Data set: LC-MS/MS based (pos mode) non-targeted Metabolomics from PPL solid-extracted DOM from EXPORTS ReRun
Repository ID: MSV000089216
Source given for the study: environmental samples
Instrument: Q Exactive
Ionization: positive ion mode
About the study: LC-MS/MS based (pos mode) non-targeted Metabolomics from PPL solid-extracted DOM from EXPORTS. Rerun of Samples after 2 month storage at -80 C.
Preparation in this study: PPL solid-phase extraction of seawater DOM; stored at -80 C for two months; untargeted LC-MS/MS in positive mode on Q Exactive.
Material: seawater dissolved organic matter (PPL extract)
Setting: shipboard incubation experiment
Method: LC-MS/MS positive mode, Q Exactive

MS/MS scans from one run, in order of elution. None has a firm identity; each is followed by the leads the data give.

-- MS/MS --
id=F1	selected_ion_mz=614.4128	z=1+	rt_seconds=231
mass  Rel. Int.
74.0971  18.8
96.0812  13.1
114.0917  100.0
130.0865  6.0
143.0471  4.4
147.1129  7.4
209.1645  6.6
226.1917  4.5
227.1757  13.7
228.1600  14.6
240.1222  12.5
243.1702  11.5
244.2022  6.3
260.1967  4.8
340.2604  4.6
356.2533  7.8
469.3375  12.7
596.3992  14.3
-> Tentative formulas, best first: C30H56N5O8+, score 0.29. Low-mass fragments fit 147.1129 C6H15N2O2+, 130.0865 C6H12NO2+, 114.0917 C6H12NO+, 96.0812 C6H10N+, 74.0971 C4H12N+.

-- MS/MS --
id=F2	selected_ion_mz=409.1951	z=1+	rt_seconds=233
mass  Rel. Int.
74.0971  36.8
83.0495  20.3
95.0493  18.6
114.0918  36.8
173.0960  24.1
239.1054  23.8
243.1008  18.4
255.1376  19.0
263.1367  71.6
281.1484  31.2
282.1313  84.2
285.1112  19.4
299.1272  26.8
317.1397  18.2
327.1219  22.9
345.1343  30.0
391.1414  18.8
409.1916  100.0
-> Low-mass fragments fit 114.0918 C6H12NO+, 95.0493 C6H7O+, 83.0495 C5H7O+, 74.0971 C4H12N+.

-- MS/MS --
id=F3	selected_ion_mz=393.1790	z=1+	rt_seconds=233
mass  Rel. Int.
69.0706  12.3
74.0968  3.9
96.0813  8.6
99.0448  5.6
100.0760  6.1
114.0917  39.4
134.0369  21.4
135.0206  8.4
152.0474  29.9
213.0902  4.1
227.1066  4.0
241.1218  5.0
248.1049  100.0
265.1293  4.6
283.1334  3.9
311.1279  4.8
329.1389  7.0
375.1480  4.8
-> Low-mass fragments fit 114.0917 C6H12NO+, 100.0760 C5H10NO+, 99.0448 C5H7O2+, 96.0813 C6H10N+.

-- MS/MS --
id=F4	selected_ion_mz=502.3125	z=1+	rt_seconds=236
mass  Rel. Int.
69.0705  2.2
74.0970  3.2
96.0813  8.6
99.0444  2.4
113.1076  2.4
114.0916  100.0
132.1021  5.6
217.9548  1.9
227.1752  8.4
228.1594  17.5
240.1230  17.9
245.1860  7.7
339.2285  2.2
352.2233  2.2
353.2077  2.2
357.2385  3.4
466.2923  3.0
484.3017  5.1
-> Low-mass fragments fit 132.1021 C6H14NO2+, 114.0916 C6H12NO+, 96.0813 C6H10N+.

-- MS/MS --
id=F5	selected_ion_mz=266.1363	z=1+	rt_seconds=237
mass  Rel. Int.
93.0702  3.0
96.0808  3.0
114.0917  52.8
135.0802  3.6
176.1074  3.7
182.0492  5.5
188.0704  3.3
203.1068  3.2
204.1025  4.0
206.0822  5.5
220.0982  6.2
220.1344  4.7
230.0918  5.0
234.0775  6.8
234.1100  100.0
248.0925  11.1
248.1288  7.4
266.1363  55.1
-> Ion formula probably C12H21NNaO4+.
Peaks:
114.0917 C6H12NO+ loss of C6H9NaO3
234.1100 C11H17NNaO3+ loss of CH4O
266.1363 C12H21NNaO4+ (precursor)

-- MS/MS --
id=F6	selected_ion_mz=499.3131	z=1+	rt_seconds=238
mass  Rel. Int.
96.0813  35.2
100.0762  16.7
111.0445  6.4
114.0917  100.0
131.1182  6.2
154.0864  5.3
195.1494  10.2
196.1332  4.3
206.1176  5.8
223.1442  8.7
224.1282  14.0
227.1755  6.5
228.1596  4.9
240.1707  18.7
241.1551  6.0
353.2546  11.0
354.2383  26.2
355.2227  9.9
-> Low-mass fragments fit 154.0864 C8H12NO2+, 131.1182 C6H15N2O+, 114.0917 C6H12NO+, 111.0445 C6H7O2+, 100.0762 C5H10NO+, 96.0813 C6H10N+.

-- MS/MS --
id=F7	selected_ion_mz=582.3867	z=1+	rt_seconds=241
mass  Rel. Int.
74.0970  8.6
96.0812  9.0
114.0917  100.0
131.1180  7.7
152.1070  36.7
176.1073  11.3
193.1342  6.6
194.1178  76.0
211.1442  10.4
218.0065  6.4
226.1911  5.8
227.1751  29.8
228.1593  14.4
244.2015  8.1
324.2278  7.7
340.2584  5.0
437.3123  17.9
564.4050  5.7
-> Low-mass fragments fit 152.1070 C9H14NO+, 131.1180 C6H15N2O+, 114.0917 C6H12NO+, 96.0812 C6H10N+, 74.0970 C4H12N+.

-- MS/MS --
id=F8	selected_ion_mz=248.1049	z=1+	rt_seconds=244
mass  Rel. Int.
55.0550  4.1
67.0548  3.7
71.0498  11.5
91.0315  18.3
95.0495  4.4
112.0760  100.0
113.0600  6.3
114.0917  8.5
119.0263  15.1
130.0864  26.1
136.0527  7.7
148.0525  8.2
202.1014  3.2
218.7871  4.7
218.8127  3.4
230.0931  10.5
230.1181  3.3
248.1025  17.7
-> Ion formula probably C12H19KNO2+. This ion alone may not settle the call.
Peaks:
55.0550 C4H7+ loss of C8H12KNO2
71.0498 C4H7O+ loss of C8H12KNO
95.0495 C6H7O+ loss of C6H12KNO
112.0760 C6H10NO+ loss of C6H9KO
113.0600 C6H9O2+ loss of C6H10KN
114.0917 C6H12NO+ loss of C6H7KO
119.0263 C6H8K+ loss of C6H11NO2
130.0864 C6H12NO2+ loss of C6H7K
136.0527 C6H11KN+ loss of C6H8O2
148.0525 C7H11KN+ loss of C5H8O2

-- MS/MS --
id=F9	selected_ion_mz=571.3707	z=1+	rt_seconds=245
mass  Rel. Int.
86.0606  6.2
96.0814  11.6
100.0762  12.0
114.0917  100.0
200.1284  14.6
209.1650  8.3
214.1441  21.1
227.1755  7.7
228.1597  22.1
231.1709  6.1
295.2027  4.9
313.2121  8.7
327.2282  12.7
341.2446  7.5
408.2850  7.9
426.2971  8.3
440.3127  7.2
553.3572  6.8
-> Tentative formulas, best first: C28H51N4O8+, score 0.28. Low-mass fragments fit 114.0917 C6H12NO+, 100.0762 C5H10NO+, 96.0814 C6H10N+, 86.0606 C4H8NO+.

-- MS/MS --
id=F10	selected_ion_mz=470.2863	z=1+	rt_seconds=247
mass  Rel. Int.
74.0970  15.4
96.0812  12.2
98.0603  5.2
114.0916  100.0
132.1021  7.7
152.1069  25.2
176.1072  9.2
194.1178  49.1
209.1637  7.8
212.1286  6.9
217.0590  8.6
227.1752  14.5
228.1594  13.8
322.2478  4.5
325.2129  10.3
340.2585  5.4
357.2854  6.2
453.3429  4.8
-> Low-mass fragments fit 132.1021 C6H14NO2+, 114.0916 C6H12NO+, 98.0603 C5H8NO+, 96.0812 C6H10N+, 74.0970 C4H12N+.

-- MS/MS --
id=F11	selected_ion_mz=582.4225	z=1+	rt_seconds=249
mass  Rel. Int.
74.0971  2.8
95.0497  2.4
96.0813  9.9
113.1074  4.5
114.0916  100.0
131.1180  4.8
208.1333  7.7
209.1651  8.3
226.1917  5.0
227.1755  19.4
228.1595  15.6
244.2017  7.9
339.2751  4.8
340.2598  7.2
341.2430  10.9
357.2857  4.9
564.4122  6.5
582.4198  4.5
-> Likely formula C30H55N5O6 ([M+H]+, ion C30H56N5O6+).
Peaks:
96.0813 C6H10N+
113.1074 C6H13N2+
114.0916 C6H12NO+
131.1180 C6H15N2O+
208.1333 C12H18NO2+
209.1651 C12H21N2O+
226.1917 C12H24N3O+
227.1755 C12H23N2O2+
228.1595 C12H22NO3+
340.2598 C18H34N3O3+
341.2430 C16H31N5O3+•
564.4122 C30H54N5O5+ loss of H2O
582.4198 C30H56N5O6+ (precursor)

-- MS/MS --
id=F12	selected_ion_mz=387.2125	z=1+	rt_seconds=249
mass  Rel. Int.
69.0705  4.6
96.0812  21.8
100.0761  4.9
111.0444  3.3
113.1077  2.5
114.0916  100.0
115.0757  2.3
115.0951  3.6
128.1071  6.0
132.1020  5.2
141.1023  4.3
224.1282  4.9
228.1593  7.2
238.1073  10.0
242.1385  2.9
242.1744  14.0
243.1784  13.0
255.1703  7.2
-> Ion formula probably C18H31N2O7+.
Peaks:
69.0705 C5H9+
96.0812 C6H10N+
100.0761 C5H10NO+
114.0916 C6H12NO+
128.1071 C7H14NO+
132.1020 C6H14NO2+
141.1023 C7H13N2O+
224.1282 C12H18NO3+ loss of C6H13NO4
228.1593 C12H22NO3+ loss of C6H9NO4
238.1073 C12H16NO4+ loss of C6H15NO3
255.1703 C13H23N2O3+ loss of C5H8O4

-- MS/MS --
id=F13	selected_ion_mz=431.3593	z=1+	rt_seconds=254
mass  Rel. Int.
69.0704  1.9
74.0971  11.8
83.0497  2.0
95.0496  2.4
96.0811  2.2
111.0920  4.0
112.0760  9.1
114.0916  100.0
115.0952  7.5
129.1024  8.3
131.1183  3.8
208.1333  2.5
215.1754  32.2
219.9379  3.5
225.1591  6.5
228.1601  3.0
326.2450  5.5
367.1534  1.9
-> Low-mass fragments fit 129.1024 C6H13N2O+, 114.0916 C6H12NO+, 112.0760 C6H10NO+, 74.0971 C4H12N+.

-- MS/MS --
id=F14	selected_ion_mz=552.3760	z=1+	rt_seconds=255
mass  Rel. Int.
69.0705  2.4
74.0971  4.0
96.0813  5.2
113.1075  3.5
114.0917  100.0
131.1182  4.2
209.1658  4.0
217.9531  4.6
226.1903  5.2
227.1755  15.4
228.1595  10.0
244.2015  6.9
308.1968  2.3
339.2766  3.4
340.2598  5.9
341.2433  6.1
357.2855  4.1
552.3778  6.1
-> Low-mass fragments fit 114.0917 C6H12NO+, 96.0813 C6H10N+.

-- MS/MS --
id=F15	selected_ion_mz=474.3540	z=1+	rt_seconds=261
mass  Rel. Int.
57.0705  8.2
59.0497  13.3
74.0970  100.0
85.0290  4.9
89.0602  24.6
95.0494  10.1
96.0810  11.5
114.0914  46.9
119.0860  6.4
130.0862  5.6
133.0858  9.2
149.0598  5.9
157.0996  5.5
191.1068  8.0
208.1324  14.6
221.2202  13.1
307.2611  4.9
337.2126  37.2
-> Tentative formulas, best first: C24H48N3O6+, score 0.32. Low-mass fragments fit 130.0862 C6H12NO2+, 119.0860 C9H11+, 114.0914 C6H12NO+, 96.0810 C6H10N+, 95.0494 C6H7O+, 89.0602 C4H9O2+, 74.0970 C4H12N+, 59.0497 C3H7O+, 57.0705 C4H9+. Commonly read as 89.0602 (polyethylene glycol unit), though other structures fit.

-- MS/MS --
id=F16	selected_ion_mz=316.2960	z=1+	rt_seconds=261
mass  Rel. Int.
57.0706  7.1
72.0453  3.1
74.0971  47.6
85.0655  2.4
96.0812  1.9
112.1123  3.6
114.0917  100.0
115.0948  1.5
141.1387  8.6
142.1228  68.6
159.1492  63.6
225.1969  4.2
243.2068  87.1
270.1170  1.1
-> Tentative formulas, best first: C17H38N3O2+, score 0.80. Top candidate: [M+H]+ of C17H37N3O2. If C17H38N3O2+: peaks explained: 243.2068 C13H27N2O2+, 159.1492 C8H19N2O+, 142.1228 C8H16NO+, 141.1387 C8H17N2+, 114.0917 C6H12NO+, 74.0971 C4H12N+, 57.0706 C4H9+.

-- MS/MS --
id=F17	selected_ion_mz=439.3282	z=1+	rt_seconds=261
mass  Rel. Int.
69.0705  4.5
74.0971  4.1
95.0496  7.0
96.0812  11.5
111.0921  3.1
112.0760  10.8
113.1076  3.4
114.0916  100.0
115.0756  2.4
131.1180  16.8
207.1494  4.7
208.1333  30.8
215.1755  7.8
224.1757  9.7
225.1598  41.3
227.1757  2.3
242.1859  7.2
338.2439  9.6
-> Low-mass fragments fit 131.1180 C6H15N2O+, 114.0916 C6H12NO+, 112.0760 C6H10NO+, 96.0812 C6H10N+, 95.0496 C6H7O+.

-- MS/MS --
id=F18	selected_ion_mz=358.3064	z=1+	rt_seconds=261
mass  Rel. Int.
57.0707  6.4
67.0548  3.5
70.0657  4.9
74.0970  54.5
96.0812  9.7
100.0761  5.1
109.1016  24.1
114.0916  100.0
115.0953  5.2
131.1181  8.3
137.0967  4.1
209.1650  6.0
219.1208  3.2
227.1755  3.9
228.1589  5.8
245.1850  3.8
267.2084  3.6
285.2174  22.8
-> Tentative formulas, best first: C19H40N3O3+, score 0.60. Top candidate: [M+H]+ of C19H39N3O3. If C19H40N3O3+: fragment formulas: 285.2174 C15H29N2O3+, 137.0967 C9H13O+, 131.1181 C6H15N2O+, 114.0916 C6H12NO+, 109.1016 C8H13+, 100.0761 C5H10NO+, 96.0812 C6H10N+, 74.0970 C4H12N+, 70.0657 C4H8N+, 57.0707 C4H9+.

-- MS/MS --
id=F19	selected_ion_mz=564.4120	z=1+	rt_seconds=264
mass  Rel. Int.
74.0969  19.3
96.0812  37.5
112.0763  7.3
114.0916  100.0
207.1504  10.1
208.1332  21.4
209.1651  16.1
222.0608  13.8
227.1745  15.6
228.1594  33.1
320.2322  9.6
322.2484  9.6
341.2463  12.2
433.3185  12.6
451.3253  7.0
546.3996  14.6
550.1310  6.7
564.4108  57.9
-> Low-mass fragments fit 114.0916 C6H12NO+, 112.0763 C6H10NO+, 96.0812 C6H10N+, 74.0969 C4H12N+.

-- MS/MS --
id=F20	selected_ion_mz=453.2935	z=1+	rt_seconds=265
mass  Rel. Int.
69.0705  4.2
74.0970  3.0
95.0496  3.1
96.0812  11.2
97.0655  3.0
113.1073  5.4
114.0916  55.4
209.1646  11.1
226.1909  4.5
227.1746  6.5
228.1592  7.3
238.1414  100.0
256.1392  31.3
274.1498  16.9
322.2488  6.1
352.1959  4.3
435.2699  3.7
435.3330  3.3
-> Low-mass fragments fit 114.0916 C6H12NO+, 113.1073 C6H13N2+, 96.0812 C6H10N+.

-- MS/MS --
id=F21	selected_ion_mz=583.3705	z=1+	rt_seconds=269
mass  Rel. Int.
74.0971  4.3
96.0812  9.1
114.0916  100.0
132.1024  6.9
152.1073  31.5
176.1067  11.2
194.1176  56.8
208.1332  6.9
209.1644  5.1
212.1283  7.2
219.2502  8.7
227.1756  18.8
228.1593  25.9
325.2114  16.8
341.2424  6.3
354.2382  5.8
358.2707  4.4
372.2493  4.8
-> Low-mass fragments fit 152.1073 C9H14NO+, 132.1024 C6H14NO2+, 114.0916 C6H12NO+, 96.0812 C6H10N+.

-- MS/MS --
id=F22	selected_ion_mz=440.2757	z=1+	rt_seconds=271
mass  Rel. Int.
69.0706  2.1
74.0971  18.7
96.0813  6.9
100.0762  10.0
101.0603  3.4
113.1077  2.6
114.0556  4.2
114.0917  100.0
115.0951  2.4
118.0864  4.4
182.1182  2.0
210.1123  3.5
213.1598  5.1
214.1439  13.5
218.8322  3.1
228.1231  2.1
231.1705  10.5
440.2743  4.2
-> Likely formula C11H17NO3 ([2M+NH4]+, ion C22H38N3O6+). This ion alone may not settle the call.
Peaks:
74.0971 C4H12N+
96.0813 C6H10N+
100.0762 C5H10NO+
114.0556 C5H8NO2+
114.0917 C6H12NO+
118.0864 C5H12NO2+
213.1598 C11H21N2O2+
214.1439 C11H20NO3+
231.1705 C11H23N2O3+
440.2743 C22H38N3O6+ (precursor)

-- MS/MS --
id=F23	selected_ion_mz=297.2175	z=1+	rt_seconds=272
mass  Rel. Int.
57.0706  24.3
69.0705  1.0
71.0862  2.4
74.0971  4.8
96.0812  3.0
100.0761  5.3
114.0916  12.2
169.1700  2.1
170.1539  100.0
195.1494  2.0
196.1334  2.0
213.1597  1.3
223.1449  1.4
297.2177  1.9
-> Ion formula probably C16H29N2O3+.
Peaks:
57.0706 C4H9+
74.0971 C4H12N+
100.0761 C5H10NO+ loss of C11H19NO2
114.0916 C6H12NO+ loss of C10H17NO2
170.1539 C10H20NO+ loss of C6H9NO2
297.2177 C16H29N2O3+ (precursor)

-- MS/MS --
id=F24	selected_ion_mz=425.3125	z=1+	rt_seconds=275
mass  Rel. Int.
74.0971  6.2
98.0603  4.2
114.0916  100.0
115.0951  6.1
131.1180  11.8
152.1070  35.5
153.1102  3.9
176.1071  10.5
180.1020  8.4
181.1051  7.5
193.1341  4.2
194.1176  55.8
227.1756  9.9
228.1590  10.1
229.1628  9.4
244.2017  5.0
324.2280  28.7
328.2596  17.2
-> Tentative formulas, best first: C22H41N4O4+, score 0.37. Low-mass fragments fit 152.1070 C9H14NO+, 131.1180 C6H15N2O+, 114.0916 C6H12NO+, 74.0971 C4H12N+.

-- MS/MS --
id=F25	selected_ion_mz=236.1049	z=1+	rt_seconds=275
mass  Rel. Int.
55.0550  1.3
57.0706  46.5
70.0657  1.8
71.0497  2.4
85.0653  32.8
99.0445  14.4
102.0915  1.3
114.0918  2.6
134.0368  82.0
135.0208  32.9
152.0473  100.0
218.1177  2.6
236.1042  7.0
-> Likely formula C11H13N3O3 ([M+H]+, ion C11H14N3O3+).
Peaks:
57.0706 C4H9+ loss of C7H5N3O3
85.0653 C5H9O+ loss of C6H5N3O2
99.0445 C5H7O2+ loss of C6H7N3O
134.0368 C8H6O2+•
152.0473 C8H8O3+•
236.1042 C11H14N3O3+ (precursor)
